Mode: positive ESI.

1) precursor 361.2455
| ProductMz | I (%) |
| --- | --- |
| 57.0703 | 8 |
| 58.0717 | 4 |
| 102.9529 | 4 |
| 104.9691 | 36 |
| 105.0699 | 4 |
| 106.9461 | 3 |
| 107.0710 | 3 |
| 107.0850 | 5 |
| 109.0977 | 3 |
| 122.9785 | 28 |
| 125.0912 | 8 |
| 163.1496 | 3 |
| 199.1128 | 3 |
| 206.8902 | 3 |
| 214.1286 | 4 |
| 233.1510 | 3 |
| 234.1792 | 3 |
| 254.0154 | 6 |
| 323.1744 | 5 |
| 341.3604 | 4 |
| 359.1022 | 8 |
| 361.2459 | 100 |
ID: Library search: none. Formula: undetermined. Fragments with one fitting formula: 107.0850 C8H11+, 107.0710 C4H11O3+, 105.0699 C8H9+, 57.0703 C4H9+. Observed at 684 s.

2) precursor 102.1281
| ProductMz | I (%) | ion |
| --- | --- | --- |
| 46.0656 | 7 | C2H8N+ (loss of C4H8) |
| 55.9348 | 4 |  |
| 57.0697 | 3 | C4H9+ (loss of C2H7N) |
| 58.0652 | 32 | C3H8N+ (loss of C3H8) |
| 59.0599 | 12 |  |
| 59.0676 | 3 |  |
| 59.8924 | 2 |  |
| 59.9044 | 2 |  |
| 63.0396 | 2 |  |
| 72.0797 | 3 |  |
| 73.0833 | 2 |  |
| 74.0958 | 29 | C4H12N+ (loss of C2H4) |
| 86.0301 | 2 |  |
| 99.9544 | 3 |  |
| 100.0810 | 2 |  |
| 100.1129 | 2 |  |
| 102.1276 | 100 | C6H16N+ (precursor) |
ID: Tentative composition C6H16N+. The call may need more than this one scan. Observed at 686 s.
Chance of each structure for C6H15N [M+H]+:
- Triethylamine, CCN(CC)CC, p=21%
- hexylamine, CCCCCCN, p=15%
- not listed, p=64%

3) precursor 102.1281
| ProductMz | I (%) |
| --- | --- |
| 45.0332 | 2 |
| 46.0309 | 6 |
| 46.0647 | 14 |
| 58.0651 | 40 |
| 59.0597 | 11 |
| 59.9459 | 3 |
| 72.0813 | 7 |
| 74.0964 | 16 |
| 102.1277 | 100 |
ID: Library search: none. Formula candidates: C6H16N+ (score 0.34, explains 46%). Neutral losses: C2H4 to 74.0964, C4H8 to 46.0647. Fragments with one fitting formula: 74.0964 C4H12N+, 72.0813 C4H10N+, 58.0651 C3H8N+, 46.0647 C2H8N+. Observed at 688 s.

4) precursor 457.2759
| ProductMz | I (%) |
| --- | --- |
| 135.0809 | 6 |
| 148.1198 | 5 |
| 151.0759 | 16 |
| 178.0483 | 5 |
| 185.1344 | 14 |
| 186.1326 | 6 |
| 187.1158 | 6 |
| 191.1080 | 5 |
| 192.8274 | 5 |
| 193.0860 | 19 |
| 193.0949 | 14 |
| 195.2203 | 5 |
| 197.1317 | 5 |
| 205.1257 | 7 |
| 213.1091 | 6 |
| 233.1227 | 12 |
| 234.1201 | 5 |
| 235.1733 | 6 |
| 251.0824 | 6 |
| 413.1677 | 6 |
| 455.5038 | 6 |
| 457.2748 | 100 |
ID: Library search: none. Formula: undetermined. Fragments with one fitting formula: 135.0809 C9H11O+. Observed at 688 s.

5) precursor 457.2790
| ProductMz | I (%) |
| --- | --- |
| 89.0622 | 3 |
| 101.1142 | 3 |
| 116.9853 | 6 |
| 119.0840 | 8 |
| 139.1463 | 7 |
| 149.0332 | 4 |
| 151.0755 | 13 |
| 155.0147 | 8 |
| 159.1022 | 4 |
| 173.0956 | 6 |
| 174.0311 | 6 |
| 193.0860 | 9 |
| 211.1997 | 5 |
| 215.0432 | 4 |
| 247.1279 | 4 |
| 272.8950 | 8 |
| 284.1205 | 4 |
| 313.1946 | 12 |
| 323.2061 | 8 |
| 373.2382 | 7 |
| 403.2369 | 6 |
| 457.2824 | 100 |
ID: Tentative composition C24H41O8+. A better scan would help confirm this. Observed at 691 s.

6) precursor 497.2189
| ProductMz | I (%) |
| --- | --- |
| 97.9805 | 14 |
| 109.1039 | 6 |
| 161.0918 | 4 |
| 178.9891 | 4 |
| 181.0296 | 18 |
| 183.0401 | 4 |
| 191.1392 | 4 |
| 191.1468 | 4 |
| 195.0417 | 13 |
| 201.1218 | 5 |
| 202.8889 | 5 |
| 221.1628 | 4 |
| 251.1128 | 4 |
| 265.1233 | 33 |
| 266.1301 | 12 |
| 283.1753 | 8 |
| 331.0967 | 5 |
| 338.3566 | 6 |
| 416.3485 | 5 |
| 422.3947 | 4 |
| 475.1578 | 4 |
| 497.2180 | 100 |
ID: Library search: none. Formula: undetermined. Fragments with one fitting formula: 161.0918 C6H13N2O3+. Observed at 693 s.

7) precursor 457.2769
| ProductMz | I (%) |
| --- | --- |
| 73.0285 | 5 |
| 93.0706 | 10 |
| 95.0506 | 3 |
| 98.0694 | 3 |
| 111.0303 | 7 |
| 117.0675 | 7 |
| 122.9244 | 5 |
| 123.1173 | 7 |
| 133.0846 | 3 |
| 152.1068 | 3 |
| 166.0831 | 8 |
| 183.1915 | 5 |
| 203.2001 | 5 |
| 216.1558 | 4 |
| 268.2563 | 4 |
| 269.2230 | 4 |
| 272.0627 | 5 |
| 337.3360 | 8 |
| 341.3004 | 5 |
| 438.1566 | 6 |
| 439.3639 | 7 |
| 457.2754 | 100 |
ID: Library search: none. Formula: undetermined. Fragments with one fitting formula: 123.1173 C9H15+, 93.0706 C7H9+, 73.0285 C3H5O2+. Observed at 694 s.

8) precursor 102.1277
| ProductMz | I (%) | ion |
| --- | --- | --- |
| 46.0654 | 9 | C2H8N+ (loss of C4H8) |
| 58.0647 | 41 | C3H8N+ (loss of C3H8) |
| 59.0604 | 16 |  |
| 59.0680 | 3 |  |
| 72.0835 | 5 |  |
| 74.0971 | 17 | C4H12N+ (loss of C2H4) |
| 102.1277 | 100 | C6H16N+ (precursor) |
ID: [M+H]+ of C6H15N, probably Triethylamine, CCN(CC)CC. Class: Organonitrogen compounds. Observed at 698 s.
Chance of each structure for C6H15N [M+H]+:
- Triethylamine, CCN(CC)CC, p=82%
- not listed, p=18%

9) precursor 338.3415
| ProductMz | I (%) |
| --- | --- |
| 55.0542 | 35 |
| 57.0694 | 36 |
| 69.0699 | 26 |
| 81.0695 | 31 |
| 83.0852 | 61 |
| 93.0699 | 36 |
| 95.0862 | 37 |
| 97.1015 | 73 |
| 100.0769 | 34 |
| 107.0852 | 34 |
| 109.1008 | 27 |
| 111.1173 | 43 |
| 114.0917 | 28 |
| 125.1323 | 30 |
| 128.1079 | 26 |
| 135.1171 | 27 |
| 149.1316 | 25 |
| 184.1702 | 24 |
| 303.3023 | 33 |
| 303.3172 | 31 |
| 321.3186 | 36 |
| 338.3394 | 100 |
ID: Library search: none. Formula candidates: C22H44NO+ (score 0.88, explains 76%). The first would be C22H43NO as [M+H]+. If C22H44NO+: main product ions: 184.1702 C11H22NO+, 149.1316 C11H17+, 135.1171 C10H15+, 128.1079 C7H14NO+, 125.1323 C9H17+, 114.0917 C6H12NO+, 111.1173 C8H15+, 109.1008 C8H13+, 107.0852 C8H11+, 97.1015 C7H13+, 95.0862 C7H11+, 93.0699 C7H9+, 83.0852 C6H11+, 81.0695 C6H9+, 69.0699 C5H9+, 57.0694 C4H9+, 55.0542 C4H7+. Observed at 698 s.

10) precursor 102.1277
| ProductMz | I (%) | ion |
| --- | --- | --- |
| 46.0651 | 13 | C2H8N+ (loss of C4H8) |
| 58.0650 | 36 | C3H8N+ (loss of C3H8) |
| 59.0531 | 3 |  |
| 59.0599 | 10 |  |
| 59.0681 | 2 |  |
| 72.0807 | 5 | C4H10N+ (loss of C2H6) |
| 74.0964 | 10 | C4H12N+ (loss of C2H4) |
| 102.1280 | 100 | C6H16N+ (precursor) |
ID: [M+H]+ of C6H15N, probably Triethylamine, CCN(CC)CC. Observed at 699 s.
Chance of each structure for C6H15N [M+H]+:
- Triethylamine, CCN(CC)CC, p=82%
- not listed, p=18%

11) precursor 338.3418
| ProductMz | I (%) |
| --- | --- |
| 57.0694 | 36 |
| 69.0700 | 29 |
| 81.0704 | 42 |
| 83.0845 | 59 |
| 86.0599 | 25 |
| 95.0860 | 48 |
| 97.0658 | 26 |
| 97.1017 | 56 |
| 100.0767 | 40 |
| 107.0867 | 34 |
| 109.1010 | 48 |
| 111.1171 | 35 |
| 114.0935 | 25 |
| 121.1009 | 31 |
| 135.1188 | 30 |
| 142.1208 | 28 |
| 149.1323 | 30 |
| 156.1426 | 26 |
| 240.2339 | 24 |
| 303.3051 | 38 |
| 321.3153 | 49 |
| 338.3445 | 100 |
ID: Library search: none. Formula: undetermined. Neutral losses: NH3 to 321.3153, H2O + NH3 to 303.3051. Fragments with one fitting formula: 121.1009 C9H13+, 111.1171 C8H15+, 109.1010 C8H13+, 97.1017 C7H13+, 97.0658 C6H9O+, 95.0860 C7H11+, 86.0599 C4H8NO+, 81.0704 C6H9+, 69.0700 C5H9+, 57.0694 C4H9+. Observed at 699 s.

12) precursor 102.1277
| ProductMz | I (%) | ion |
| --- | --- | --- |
| 46.0654 | 11 | C2H8N+ (loss of C4H8) |
| 58.0651 | 37 | C3H8N+ (loss of C3H8) |
| 59.0601 | 8 |  |
| 60.0627 | 2 |  |
| 72.0805 | 5 | C4H10N+ (loss of C2H6) |
| 74.0957 | 19 | C4H12N+ (loss of C2H4) |
| 102.1274 | 100 | C6H16N+ (precursor) |
ID: [M+H]+ of C6H15N, probably Triethylamine, CCN(CC)CC. Observed at 700 s.
Chance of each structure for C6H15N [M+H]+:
- Triethylamine, CCN(CC)CC, p=82%
- not listed, p=18%

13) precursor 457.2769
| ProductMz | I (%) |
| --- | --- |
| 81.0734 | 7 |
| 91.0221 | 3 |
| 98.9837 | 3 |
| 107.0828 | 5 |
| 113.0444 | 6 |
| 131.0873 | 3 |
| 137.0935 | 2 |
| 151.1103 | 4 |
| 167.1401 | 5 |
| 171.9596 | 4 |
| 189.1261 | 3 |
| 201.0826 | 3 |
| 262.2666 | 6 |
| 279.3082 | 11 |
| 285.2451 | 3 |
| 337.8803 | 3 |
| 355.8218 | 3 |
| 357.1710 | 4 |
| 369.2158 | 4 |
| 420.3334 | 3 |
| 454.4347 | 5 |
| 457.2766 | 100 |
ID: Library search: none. Formula: undetermined. Observed at 702 s.

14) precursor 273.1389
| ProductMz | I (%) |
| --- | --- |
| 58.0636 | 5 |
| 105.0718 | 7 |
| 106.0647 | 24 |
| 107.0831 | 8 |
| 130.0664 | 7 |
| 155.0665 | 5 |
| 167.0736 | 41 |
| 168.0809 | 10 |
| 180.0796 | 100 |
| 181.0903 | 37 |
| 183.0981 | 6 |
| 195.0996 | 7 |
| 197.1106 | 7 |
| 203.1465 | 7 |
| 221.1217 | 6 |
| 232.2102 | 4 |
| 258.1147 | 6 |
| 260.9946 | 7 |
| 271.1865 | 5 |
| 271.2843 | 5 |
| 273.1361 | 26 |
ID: Tentative composition C19H17N2+. A better scan would help confirm this. Observed at 704 s.

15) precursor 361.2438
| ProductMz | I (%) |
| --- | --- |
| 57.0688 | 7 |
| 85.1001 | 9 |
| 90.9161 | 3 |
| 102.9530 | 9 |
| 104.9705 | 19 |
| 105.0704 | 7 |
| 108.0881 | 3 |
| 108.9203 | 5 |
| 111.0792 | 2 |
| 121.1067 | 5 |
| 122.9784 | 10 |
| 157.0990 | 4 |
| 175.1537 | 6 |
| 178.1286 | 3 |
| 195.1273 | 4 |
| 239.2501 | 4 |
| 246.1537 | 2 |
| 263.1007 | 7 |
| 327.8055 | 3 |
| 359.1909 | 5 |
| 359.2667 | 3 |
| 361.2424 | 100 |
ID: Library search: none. Formula: undetermined. Fragments with one fitting formula: 105.0704 C8H9+. Observed at 705 s.

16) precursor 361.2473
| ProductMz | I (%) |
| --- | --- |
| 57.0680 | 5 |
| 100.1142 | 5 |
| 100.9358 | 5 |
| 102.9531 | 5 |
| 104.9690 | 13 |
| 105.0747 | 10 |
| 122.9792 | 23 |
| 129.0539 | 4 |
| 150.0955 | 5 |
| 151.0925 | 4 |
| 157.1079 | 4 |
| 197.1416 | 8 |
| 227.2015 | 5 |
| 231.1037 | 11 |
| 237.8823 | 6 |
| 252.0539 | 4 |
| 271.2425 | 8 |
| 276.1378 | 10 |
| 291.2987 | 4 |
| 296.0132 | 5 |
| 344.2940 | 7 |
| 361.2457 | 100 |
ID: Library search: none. Formula: undetermined. Fragments with one fitting formula: 157.1079 C6H13N4O+. Observed at 706 s.

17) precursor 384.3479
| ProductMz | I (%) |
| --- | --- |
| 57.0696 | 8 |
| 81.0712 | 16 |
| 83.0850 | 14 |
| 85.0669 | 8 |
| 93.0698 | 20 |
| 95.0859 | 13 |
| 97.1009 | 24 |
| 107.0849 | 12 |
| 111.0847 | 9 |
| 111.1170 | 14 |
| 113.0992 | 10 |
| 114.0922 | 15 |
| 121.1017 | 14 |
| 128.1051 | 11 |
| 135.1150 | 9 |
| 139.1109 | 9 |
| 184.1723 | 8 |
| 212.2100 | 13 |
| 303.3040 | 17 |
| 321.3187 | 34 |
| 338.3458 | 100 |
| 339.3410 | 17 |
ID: Tentative composition C23H46NO3+. Observed at 707 s.

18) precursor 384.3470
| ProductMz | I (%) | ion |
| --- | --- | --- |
| 55.0543 | 11 | C4H7+ |
| 69.0708 | 9 | C5H9+ |
| 81.0707 | 8 | C6H9+ |
| 83.0487 | 9 | C5H7O+ |
| 83.0857 | 14 | C6H11+ |
| 93.0707 | 9 | C7H9+ |
| 95.0855 | 11 | C7H11+ |
| 97.1014 | 17 | C7H13+ |
| 100.0772 | 8 |  |
| 109.1010 | 9 | C8H13+ |
| 111.0808 | 9 | C7H11O+ |
| 111.0863 | 10 |  |
| 111.1184 | 9 |  |
| 114.0970 | 10 |  |
| 135.1191 | 14 |  |
| 142.1252 | 8 |  |
| 268.2678 | 9 |  |
| 303.3093 | 8 |  |
| 321.3130 | 20 |  |
| 321.3248 | 15 |  |
| 338.3412 | 100 | C22H44NO+ (loss of CH2O2) |
| 339.3446 | 28 |  |
ID: Ion C23H46NO3+, likely [M+H]+ of C23H45NO3; structure open. Observed at 708 s.

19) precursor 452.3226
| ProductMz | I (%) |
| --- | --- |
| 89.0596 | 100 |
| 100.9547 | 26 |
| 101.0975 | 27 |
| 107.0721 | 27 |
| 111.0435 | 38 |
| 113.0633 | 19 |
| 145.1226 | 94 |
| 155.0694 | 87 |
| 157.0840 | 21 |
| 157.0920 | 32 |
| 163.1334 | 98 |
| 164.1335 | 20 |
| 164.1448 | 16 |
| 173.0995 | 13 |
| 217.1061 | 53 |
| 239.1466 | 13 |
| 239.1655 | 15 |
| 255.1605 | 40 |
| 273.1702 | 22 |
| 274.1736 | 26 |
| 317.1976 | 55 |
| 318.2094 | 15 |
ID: Tentative composition C22H46NO8+. A better scan would help confirm this. Observed at 708 s.

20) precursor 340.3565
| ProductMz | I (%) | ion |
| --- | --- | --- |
| 55.0540 | 2 | C4H7+ |
| 57.0697 | 3 | C4H9+ |
| 71.0855 | 2 | C5H11+ |
| 74.0598 | 2 | C3H8NO+ |
| 83.0862 | 3 | C6H11+ |
| 86.0605 | 2 | C4H8NO+ |
| 88.0758 | 11 | C4H10NO+ |
| 95.0859 | 2 | C7H11+ |
| 97.1009 | 2 | C7H13+ |
| 98.1038 | 2 |  |
| 100.0754 | 2 | C5H10NO+ |
| 102.0911 | 5 | C5H12NO+ |
| 109.1002 | 2 |  |
| 111.1173 | 2 | C8H15+ |
| 114.0909 | 3 | C6H12NO+ |
| 116.1075 | 2 | C6H14NO+ |
| 121.0996 | 2 |  |
| 172.1713 | 2 |  |
| 321.3203 | 2 |  |
| 338.3525 | 4 |  |
| 338.3674 | 2 |  |
| 340.3573 | 100 | C22H46NO+ (precursor) |
ID: Tentatively Docosanamide, CCCCCCCCCCCCCCCCCCCCCC(N)=O or a related isomer (C22H45NO, [M+H]+). Observed at 709 s.
Chance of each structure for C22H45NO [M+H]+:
- Docosanamide, CCCCCCCCCCCCCCCCCCCCCC(N)=O, p=68%
- not listed, p=32%

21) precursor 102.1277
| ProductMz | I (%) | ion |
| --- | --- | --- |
| 46.0649 | 8 | C2H8N+ (loss of C4H8) |
| 58.0648 | 54 | C3H8N+ (loss of C3H8) |
| 59.0607 | 23 |  |
| 60.0448 | 4 |  |
| 72.0803 | 7 | C4H10N+ (loss of C2H6) |
| 74.0963 | 12 | C4H12N+ (loss of C2H4) |
| 75.1022 | 4 |  |
| 102.1277 | 100 | C6H16N+ (precursor) |
ID: Tentatively Triethylamine, CCN(CC)CC (C6H15N, [M+H]+). The call may need more than this one scan. Observed at 710 s.
Chance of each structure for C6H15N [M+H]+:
- Triethylamine, CCN(CC)CC, p=55%
- not listed, p=45%

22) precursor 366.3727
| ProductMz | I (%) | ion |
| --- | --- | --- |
| 57.0688 | 31 |  |
| 81.0694 | 42 | C6H9+ |
| 83.0859 | 34 | C6H11+ |
| 95.0863 | 39 | C7H11+ |
| 97.0642 | 36 | C6H9O+ |
| 97.1008 | 63 | C7H13+ |
| 100.0769 | 25 |  |
| 109.1006 | 35 | C8H13+ |
| 111.0809 | 22 | C7H11O+ |
| 111.1156 | 33 |  |
| 114.0917 | 43 | C6H12NO+ |
| 114.1098 | 25 |  |
| 125.0952 | 28 |  |
| 128.1079 | 32 | C7H14NO+ |
| 149.1311 | 24 |  |
| 156.1368 | 19 |  |
| 198.1853 | 19 | C12H24NO+ |
| 331.3351 | 30 | C24H43+ (loss of H2O + NH3) |
| 349.3516 | 33 |  |
| 349.3714 | 22 |  |
| 350.3486 | 26 |  |
| 366.3748 | 100 | C24H48NO+ (precursor) |
ID: Ion C24H48NO+, likely [M+H]+ of C24H47NO; structure open. Class: Fatty Acyls. Observed at 710 s.

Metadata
Sample origin: Dictyotales
Acquired on: UHPLC-ESI-MS qTof
Preparation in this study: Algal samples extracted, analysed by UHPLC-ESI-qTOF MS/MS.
Study: Dictyotales metabolomes and phylogeny project
